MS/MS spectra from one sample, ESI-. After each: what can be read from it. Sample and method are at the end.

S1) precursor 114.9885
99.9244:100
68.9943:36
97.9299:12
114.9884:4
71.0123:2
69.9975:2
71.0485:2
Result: Likely inorganic or metal-containing ion. A better scan would help confirm this. (p = 0.78) The spectrum may be mixed. RT = 1504 s Collision energy 21.5.

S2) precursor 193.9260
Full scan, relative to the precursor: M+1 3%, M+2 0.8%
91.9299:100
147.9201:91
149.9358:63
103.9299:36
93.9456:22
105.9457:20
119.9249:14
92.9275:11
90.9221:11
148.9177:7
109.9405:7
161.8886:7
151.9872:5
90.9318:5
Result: Likely inorganic or metal-containing ion. (p = 0.80). RT = 1503 s Collision energy 21.5.

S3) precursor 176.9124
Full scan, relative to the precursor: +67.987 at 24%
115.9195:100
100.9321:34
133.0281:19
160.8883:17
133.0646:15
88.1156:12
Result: Likely inorganic or metal-containing ion. (p = 0.80). RT = 1509 s Collision energy 21.5.

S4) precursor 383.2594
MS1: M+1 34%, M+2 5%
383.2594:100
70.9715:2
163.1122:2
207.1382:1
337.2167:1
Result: Ion formula C25H35O3-; adduct and structure open. (p = 0.97). RT = 1510 s Collision energy 21.5.
Candidates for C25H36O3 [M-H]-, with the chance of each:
CCOC(c1cc(C)cc(C(C)(C)C)c1O)c1cc(C)cc(C(C)(C)C)c1O 0.14
other 0.86
Peak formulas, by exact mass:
m/z 163.1122 C11H15O-
m/z 207.1382 C13H19O2-
m/z 337.2167 C23H29O2- (loss of C2H6O)
m/z 383.2594 C25H35O3- (precursor)

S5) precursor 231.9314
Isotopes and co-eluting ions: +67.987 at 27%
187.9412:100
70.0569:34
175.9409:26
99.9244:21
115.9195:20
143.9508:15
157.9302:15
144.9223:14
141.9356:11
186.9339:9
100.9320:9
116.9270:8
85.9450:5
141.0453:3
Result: Likely inorganic or metal-containing ion. (p = 0.80). RT = 1505 s Collision energy 21.5.

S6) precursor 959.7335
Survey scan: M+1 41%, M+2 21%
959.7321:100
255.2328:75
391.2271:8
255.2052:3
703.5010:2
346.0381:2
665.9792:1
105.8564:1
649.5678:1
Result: Likely CCCCCCCCCCCCCCCC(=O)OCC(COP(=O)(O)OCC(CO)OC(=O)CCCCCCCCCCCCCCC)OC(=O)CCCCCCCCCCCCCCC or a close isomer (C54H105O11P, [M-H]-). Likely class: Glycerophospholipids. (p = 0.85). RT = 1504 s Collision energy 21.5.
Candidates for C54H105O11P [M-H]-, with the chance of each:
CCCCCCCCCCCCCCCC(=O)OCC(O)COP(=O)(O)OCC(COC(=O)CCCCCCCCCCCCCCC)OC(=O)CCCCCCCCCCCCCCC 0.30
CCCCCCCCCCCCCCCC(=O)OCC(COP(=O)(O)OCC(CO)OC(=O)CCCCCCCCCCCCCCC)OC(=O)CCCCCCCCCCCCCCC 0.06
other 0.64
Peak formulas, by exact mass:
m/z 255.2328 C16H31O2-
m/z 391.2271 C26H31O3-
m/z 959.7321 C54H104O11P- (precursor)

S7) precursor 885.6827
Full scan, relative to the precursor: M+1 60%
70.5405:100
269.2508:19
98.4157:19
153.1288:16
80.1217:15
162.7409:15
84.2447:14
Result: Tentative composition C54H93O9-. A better scan would help confirm this. RT = 1507 s Collision energy 21.5.

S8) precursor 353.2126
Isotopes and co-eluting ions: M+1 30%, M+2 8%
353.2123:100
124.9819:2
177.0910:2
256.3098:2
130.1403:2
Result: Tentative composition C23H29O3-. A better scan would help confirm this. RT = 1504 s Collision energy 21.5.

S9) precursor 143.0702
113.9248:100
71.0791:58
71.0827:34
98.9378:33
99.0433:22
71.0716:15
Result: Likely inorganic or metal-containing ion. A better scan would help confirm this. (p = 0.78) The spectrum may be mixed. RT = 1509 s Collision energy 21.5.

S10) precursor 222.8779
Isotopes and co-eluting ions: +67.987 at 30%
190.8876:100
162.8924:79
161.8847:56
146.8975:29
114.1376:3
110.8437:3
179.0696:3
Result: Likely inorganic or metal-containing ion. (p = 0.80). RT = 1503 s Collision energy 21.5.

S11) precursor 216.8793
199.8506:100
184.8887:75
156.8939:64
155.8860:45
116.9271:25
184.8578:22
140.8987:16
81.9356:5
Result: Likely inorganic or metal-containing ion. (p = 0.80) The spectrum may be mixed. RT = 1507 s Collision energy 21.5.

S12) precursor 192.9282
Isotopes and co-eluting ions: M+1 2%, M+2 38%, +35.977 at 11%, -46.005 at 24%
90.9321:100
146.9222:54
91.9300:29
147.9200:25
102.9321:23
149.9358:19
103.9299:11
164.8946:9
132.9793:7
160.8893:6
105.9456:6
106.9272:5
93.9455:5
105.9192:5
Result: Likely inorganic or metal-containing ion. (p = 0.80). RT = 1503 s Collision energy 21.5.

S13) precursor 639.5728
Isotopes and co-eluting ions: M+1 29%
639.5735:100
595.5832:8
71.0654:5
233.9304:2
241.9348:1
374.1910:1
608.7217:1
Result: Likely inorganic or metal-containing ion. (p = 0.65). RT = 1504 s Collision energy 21.5.

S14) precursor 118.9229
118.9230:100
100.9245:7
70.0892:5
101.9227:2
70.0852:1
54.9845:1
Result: Likely inorganic or metal-containing ion. (p = 0.65). RT = 1505 s Collision energy 21.5.

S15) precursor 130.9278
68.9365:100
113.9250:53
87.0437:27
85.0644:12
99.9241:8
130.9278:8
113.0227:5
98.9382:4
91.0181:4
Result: Likely inorganic or metal-containing ion. (p = 0.80) The spectrum may be mixed. RT = 1506 s Collision energy 21.5.

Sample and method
Organism: Solanum lycopersicum
MS platform: Thermo Q Exactive Plus Orbitrap
Study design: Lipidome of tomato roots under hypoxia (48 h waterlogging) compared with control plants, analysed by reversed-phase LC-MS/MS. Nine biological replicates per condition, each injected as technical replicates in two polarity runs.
Sample metadata: treatment: hypoxia (48 h waterlogging); extract: isopropanol/chloroform/methanol lipid extraction; method: C30 reversed phase, negative mode; strain: Moneymaker; material: roots
Project: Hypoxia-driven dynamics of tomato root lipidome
